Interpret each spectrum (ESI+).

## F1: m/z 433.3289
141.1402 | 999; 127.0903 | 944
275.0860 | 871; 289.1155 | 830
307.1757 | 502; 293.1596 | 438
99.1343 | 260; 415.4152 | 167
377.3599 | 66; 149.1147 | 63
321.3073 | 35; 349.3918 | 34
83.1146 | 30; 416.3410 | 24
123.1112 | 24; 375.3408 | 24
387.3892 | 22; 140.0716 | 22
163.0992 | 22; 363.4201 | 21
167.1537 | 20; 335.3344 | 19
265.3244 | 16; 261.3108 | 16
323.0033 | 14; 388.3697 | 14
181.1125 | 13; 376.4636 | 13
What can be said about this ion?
Best ion formula, uncertain: C27H45O4+. This scan alone may not settle the call. Some main peaks are unassigned, so the spectrum may be mixed. RT = 2437 s

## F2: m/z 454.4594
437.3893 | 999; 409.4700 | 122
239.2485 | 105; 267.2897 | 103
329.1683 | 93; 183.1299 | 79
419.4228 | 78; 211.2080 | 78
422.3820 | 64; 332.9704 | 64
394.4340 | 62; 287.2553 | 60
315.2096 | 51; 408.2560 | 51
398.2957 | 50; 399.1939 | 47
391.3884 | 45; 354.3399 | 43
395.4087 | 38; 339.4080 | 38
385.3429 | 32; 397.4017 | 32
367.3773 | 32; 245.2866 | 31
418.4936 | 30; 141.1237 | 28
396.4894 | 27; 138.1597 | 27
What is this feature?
Best ion formula, uncertain: C29H60NO2+. RT = 2433 s

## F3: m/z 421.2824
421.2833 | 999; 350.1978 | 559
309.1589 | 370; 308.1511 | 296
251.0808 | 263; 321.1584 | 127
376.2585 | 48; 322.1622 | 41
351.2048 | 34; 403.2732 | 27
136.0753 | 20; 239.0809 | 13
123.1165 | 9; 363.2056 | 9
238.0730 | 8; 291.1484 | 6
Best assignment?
[M+H]+ of C27H36N2O2; a weak lead is 1-(2-ethylhexylamino)-4-(pentylamino)anthracene-9,10-dione, CCCCCNc1ccc(NCC(CC)CCCC)c2c1C(=O)c1ccccc1C2=O or something close to it. Likely class: Anthracenes. RT = 2482 s.
Ranked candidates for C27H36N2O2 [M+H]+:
CCCCCCCCNc1ccc(NCCCCC)c2c1C(=O)c1ccccc1C2=O (in silico) 0.14
1-(2-ethylhexylamino)-4-(pentylamino)anthracene-9,10-dione, CCCCCNc1ccc(NCC(CC)CCCC)c2c1C(=O)c1ccccc1C2=O 0.06
CCCCC(CC)CNc1ccc(NCCC(C)C)c2c1C(=O)c1ccccc1C2=O 0.04
none of these 0.76

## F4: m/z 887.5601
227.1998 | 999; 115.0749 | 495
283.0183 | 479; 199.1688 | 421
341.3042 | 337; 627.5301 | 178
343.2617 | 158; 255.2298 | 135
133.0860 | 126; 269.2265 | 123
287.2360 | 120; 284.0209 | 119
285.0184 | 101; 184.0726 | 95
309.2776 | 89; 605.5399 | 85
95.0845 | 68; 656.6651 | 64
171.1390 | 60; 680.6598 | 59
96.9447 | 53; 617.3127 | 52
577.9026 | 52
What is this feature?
Tentatively the lipid PI 38:4 (C47H83O13P, [M+H]+). This scan alone may not settle the call. RT = 2465 s

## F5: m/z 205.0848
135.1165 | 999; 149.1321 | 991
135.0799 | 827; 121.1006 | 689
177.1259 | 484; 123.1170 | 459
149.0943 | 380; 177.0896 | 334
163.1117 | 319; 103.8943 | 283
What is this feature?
Best ion formula, uncertain: C12H13O3+. The call may need more than this one scan. RT = 2415 s

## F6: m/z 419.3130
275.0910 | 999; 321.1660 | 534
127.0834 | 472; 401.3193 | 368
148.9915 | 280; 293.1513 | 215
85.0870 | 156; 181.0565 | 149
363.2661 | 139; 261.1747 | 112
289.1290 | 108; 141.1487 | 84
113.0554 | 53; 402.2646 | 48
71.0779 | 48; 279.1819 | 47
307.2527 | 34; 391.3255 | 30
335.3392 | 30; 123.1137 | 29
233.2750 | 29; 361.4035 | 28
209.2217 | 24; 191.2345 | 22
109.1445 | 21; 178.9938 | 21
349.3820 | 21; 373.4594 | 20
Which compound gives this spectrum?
The ion is C26H43O4+. This scan alone may not settle the call. Some main peaks are unassigned, so the spectrum may be mixed. RT = 2476 s

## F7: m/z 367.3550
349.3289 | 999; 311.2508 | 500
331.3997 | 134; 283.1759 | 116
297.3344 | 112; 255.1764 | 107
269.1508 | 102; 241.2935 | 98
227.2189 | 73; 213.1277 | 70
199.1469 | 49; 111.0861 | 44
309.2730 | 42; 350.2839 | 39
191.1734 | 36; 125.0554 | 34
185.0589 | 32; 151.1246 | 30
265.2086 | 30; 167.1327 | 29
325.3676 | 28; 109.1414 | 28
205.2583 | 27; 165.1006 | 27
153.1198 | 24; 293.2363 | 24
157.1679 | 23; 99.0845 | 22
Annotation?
The ion is C24H47O2+. This scan alone may not settle the call. Some main peaks are unassigned, so the spectrum may be mixed. RT = 2422 s

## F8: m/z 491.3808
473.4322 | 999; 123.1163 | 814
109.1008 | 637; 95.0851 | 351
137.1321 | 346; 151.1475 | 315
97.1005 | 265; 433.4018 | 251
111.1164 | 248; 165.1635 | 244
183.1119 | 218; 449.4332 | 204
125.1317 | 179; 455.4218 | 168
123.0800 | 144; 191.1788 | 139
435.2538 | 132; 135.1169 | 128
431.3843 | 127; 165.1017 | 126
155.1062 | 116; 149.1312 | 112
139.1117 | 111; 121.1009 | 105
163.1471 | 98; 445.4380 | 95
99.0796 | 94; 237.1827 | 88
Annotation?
By mass alone: 165.1635 C12H21+, 151.1475 C11H19+, 137.1321 C10H17+, 123.1163 C9H15+, 111.1164 C8H15+, 109.1008 C8H13+, 97.1005 C7H13+, 95.0851 C7H11+. RT = 2426 s

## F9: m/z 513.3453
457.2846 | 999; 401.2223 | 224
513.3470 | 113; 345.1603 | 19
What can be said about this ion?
Best ion formula, uncertain: C32H50O3P+. RT = 2425 s.
Ranked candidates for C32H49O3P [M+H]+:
CC(C)COp1oc2c(C(C)(C)C)cc(C(C)(C)C)cc2c2cc(C(C)(C)C)cc(C(C)(C)C)c2o1 0.12
CCCCOp1oc2c(C(C)(C)C)cc(C(C)(C)C)cc2c2cc(C(C)(C)C)cc(C(C)(C)C)c2o1 (in silico) 0.08
CC(C)COp1oc2c(CC(C)C)cc(CC(C)C)cc2c2cc(CC(C)C)cc(CC(C)C)c2o1 0.04
none of these 0.76

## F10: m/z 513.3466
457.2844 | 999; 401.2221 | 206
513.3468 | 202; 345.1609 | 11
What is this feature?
Best ion formula, uncertain: C32H50O3P+. RT = 2489 s.
Ranked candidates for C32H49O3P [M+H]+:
CC(C)COp1oc2c(C(C)(C)C)cc(C(C)(C)C)cc2c2cc(C(C)(C)C)cc(C(C)(C)C)c2o1 0.12
CCCCOp1oc2c(C(C)(C)C)cc(C(C)(C)C)cc2c2cc(C(C)(C)C)cc(C(C)(C)C)c2o1 (in silico) 0.08
CC(C)COp1oc2c(CC(C)C)cc(CC(C)C)cc2c2cc(CC(C)C)cc(CC(C)C)c2o1 0.04
none of these 0.76

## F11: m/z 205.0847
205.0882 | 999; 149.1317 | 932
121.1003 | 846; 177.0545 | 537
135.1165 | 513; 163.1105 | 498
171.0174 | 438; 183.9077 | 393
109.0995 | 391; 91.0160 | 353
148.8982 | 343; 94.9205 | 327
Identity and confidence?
Best ion formula, uncertain: C12H13O3+. RT = 2481 s

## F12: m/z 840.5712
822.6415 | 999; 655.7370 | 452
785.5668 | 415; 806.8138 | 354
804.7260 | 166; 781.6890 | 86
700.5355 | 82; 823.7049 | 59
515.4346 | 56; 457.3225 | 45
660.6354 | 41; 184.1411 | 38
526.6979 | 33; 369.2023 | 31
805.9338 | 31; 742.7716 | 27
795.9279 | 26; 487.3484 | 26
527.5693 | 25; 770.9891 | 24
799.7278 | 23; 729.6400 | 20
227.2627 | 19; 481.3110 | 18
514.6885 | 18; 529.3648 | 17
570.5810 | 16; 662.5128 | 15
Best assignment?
Best ion formula, uncertain: C46H83NO10P+. Some main peaks are unassigned, so the spectrum may be mixed. RT = 2411 s

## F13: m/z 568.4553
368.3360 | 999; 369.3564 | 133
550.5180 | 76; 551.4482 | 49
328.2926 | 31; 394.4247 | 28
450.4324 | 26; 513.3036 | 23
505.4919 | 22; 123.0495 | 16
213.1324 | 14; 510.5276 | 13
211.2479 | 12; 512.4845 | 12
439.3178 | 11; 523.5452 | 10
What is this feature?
Best ion formula, uncertain: C33H62NO6+. This scan alone may not settle the call. RT = 2448 s

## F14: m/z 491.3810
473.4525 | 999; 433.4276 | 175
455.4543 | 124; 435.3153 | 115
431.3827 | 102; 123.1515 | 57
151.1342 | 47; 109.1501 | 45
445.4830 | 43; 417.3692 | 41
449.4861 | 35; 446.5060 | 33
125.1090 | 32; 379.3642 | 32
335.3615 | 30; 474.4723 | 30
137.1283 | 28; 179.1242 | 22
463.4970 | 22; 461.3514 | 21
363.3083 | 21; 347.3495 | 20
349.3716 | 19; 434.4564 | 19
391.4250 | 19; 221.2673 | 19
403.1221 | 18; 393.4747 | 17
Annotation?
Best ion formula, uncertain: C29H51N2O4+. This scan alone may not settle the call. Some main peaks are unassigned, so the spectrum may be mixed. RT = 2485 s

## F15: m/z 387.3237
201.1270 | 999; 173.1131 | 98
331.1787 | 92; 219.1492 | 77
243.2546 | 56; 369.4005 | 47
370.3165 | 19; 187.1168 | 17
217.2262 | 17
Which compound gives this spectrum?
Formula candidates: C26H43O2+, score 0.57. RT = 2415 s

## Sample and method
Species: Homo sapiens
Mass spectrometer: LTQ Orbitrap Velos
Extract: MPLEx chloroform phase (lipids)
Time: 48 h
Method: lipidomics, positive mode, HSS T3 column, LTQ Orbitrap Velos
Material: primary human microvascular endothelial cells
Treatment: mock infection
Project: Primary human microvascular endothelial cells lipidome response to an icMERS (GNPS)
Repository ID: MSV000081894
